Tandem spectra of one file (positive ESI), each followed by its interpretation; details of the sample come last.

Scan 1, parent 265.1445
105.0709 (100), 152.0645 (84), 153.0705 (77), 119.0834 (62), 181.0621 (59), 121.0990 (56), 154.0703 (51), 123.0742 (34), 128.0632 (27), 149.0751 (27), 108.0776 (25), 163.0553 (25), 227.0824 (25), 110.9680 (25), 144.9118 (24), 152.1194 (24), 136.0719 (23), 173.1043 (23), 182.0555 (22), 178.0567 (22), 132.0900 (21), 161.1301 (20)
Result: By mass alone: 105.0709 C8H9+. No formula scored well. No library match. tR 24.5 min.

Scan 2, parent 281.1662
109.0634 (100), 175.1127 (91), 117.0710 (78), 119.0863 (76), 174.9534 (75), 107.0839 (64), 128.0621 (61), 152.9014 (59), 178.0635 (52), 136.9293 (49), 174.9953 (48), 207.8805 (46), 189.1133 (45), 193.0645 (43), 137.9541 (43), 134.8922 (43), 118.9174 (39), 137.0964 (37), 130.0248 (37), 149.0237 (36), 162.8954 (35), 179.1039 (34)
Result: By mass alone: 119.0863 C9H11+, 117.0710 C9H9+. No formula scored well. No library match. tR 23.9 min.

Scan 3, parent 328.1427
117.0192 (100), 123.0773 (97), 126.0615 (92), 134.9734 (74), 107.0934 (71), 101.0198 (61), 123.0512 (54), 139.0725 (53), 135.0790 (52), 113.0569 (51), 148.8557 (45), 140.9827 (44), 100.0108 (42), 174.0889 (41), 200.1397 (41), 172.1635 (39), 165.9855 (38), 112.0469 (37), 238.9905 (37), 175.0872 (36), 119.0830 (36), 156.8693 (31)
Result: No formula scored well. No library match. tR 24.3 min.

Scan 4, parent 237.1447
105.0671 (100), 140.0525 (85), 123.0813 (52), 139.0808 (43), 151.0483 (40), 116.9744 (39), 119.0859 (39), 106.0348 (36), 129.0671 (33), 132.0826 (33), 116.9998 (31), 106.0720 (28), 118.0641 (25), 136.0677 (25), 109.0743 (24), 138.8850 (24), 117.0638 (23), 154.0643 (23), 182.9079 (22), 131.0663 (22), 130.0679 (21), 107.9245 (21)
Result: No formula scored well. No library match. tR 24.0 min.

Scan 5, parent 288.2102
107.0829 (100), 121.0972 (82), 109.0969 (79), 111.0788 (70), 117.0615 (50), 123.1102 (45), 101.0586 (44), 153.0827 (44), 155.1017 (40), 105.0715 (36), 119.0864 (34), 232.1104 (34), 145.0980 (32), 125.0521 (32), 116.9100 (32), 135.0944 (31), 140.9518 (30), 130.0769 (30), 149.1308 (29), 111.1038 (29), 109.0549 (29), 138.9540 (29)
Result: By mass alone: 119.0864 C9H11+. No formula scored well. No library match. tR 24.8 min.

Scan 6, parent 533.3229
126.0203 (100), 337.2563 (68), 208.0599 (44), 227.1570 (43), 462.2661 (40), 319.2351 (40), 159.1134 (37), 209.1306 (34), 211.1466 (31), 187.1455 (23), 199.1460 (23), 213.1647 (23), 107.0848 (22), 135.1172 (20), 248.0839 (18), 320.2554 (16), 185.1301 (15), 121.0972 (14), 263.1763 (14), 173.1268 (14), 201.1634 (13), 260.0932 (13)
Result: Fragments: 462.2661 C26H40NO4S+, 227.1570 C12H23N2S+, 208.0599 C10H10NO4+. Tentatively Taurocholic acid, CC(CCC(=O)NCCS(=O)(=O)O)C1CCC2C3C(O)CC4CC(O)CCC4(C)C3CC(O)C12C or a related isomer (C26H45NO7S, [M+NH4]+). Likely class: Steroids and steroid derivatives. tR 24.8 min.

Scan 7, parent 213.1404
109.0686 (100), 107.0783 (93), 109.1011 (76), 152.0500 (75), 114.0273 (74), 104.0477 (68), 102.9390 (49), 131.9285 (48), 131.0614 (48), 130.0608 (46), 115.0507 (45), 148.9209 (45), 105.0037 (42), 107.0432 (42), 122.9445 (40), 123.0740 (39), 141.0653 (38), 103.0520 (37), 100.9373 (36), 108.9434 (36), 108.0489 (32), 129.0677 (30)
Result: By mass alone: 109.1011 C8H13+. No formula scored well. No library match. tR 24.3 min.

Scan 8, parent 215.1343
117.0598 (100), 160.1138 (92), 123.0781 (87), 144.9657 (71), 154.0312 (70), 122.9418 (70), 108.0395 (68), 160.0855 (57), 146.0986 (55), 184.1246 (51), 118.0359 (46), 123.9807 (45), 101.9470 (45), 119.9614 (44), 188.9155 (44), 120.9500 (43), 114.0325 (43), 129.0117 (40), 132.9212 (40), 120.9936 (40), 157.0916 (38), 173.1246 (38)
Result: Losses from the precursor: C2H2O to 173.1246. No formula scored well. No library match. tR 24.0 min.

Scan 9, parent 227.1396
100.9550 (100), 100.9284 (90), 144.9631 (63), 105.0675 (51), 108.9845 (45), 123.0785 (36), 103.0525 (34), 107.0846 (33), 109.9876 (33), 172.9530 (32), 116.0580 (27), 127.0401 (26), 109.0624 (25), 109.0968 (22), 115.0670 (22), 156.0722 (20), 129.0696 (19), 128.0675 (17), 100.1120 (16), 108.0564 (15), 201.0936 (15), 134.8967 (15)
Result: By mass alone: 100.1120 C6H14N+. No formula scored well. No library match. tR 24.9 min.

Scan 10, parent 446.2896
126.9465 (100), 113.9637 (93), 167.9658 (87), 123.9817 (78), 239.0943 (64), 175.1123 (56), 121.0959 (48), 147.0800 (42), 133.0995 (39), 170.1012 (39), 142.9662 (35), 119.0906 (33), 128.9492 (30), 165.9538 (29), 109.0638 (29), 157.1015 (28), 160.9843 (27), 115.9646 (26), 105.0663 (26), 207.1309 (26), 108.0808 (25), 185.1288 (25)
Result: By mass alone: 157.1015 C12H13+, 121.0959 C4H13N2O2+, 108.0808 C7H10N+. No formula scored well. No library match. tR 24.6 min.

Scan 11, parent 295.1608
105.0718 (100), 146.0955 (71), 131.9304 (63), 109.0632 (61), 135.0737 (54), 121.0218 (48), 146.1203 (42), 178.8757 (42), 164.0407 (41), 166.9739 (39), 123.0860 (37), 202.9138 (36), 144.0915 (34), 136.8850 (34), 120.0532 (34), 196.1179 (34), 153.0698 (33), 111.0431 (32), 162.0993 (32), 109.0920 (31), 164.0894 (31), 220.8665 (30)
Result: No formula scored well. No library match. tR 24.0 min.

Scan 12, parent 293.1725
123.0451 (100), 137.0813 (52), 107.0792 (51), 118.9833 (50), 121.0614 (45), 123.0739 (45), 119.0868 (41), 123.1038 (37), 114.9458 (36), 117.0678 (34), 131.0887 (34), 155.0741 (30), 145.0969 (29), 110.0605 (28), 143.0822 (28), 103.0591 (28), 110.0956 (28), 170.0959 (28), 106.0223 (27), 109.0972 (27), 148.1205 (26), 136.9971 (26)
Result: By mass alone: 145.0969 C6H13N2O2+. No formula scored well. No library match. tR 24.7 min.

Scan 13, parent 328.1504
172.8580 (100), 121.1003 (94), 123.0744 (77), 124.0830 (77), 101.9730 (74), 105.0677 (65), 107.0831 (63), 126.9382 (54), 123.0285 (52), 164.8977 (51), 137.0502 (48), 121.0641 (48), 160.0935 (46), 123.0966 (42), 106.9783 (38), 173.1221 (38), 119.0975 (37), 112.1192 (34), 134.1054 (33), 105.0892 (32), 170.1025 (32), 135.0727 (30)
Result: By mass alone: 170.1025 C6H12N5O+. No formula scored well. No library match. tR 24.8 min.

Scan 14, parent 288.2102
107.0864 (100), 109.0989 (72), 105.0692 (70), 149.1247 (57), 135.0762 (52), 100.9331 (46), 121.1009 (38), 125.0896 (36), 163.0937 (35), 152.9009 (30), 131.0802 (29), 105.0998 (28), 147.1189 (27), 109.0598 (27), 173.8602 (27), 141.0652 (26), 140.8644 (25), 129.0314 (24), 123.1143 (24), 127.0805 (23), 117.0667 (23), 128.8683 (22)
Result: No formula scored well. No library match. tR 24.0 min.

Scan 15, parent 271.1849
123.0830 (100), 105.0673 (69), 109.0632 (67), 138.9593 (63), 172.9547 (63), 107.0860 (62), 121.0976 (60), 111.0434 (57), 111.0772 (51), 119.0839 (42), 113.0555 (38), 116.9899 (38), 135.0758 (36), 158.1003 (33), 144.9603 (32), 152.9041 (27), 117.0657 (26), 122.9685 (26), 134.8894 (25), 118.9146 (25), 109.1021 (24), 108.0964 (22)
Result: By mass alone: 109.1021 C8H13+, 107.0860 C8H11+. No formula scored well. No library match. tR 23.9 min.

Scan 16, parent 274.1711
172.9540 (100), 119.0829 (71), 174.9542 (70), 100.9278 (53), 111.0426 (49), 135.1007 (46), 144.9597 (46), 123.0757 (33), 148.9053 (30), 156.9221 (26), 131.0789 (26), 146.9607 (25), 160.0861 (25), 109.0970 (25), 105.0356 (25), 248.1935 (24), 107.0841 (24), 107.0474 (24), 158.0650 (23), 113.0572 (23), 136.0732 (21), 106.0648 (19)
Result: By mass alone: 135.1007 C6H15O3+. No formula scored well. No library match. tR 25.0 min.

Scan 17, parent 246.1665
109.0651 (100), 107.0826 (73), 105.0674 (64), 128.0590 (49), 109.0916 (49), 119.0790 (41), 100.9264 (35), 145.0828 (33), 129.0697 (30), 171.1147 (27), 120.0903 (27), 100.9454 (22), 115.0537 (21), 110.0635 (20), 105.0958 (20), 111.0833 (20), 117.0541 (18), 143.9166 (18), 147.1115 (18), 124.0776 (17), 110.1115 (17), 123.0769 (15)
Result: No formula scored well. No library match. tR 24.6 min.

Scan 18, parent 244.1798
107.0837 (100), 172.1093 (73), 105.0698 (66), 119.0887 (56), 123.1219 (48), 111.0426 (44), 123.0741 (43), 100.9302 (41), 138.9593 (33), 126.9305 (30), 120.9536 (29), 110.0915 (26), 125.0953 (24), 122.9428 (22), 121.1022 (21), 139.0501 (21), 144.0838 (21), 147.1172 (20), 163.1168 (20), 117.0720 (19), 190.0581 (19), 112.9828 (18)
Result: By mass alone: 147.1172 C11H15+, 121.1022 C9H13+, 105.0698 C8H9+. No formula scored well. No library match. tR 24.0 min.

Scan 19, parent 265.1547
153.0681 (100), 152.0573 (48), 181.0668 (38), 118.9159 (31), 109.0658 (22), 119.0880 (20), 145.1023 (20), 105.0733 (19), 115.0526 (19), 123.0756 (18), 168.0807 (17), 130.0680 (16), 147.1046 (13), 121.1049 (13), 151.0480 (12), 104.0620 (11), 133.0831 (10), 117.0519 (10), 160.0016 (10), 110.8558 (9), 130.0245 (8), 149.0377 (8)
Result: Tentative composition C14H21N2O3+. Another ion of the same compound would help confirm this. Some main peaks are unassigned, so the spectrum may be mixed. tR 24.1 min.

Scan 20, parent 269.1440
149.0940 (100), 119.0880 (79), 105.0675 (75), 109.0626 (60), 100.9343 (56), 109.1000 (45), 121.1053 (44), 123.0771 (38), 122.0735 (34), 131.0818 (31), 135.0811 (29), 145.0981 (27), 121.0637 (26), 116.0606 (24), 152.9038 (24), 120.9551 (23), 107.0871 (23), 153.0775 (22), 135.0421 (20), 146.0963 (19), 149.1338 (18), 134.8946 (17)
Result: By mass alone: 146.0963 C10H12N+, 135.0811 C9H11O+. No formula scored well. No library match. tR 23.9 min.

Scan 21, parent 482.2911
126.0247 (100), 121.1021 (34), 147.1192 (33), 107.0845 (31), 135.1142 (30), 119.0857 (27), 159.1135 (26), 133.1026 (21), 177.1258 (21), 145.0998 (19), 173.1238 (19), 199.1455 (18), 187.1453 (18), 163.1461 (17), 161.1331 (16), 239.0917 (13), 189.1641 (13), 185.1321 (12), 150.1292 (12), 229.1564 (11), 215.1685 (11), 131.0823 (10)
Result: Tentative composition C26H44NO5S+. Another ion of the same compound would help confirm this. tR 24.4 min.

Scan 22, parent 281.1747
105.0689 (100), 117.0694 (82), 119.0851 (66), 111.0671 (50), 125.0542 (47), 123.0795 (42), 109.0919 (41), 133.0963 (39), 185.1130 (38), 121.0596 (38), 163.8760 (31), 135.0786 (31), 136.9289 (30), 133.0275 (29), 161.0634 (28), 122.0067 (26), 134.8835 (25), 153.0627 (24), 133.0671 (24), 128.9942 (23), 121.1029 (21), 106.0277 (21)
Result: Fragments: 117.0694 C9H9+, 105.0689 C8H9+. Ion formula C16H25O4+; adduct and structure open. Some main peaks are unassigned, so the spectrum may be mixed. tR 25.0 min.

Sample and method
Listed for the study as a whole: rat, mouse
Acquired on: 6530 QTOF/MS
Preparation in this study: Plasma samples from orally dosed animals analysed by LC-MS/MS on an Agilent 6530 QTOF.
Run details: material: plasma; time: 4 h
Data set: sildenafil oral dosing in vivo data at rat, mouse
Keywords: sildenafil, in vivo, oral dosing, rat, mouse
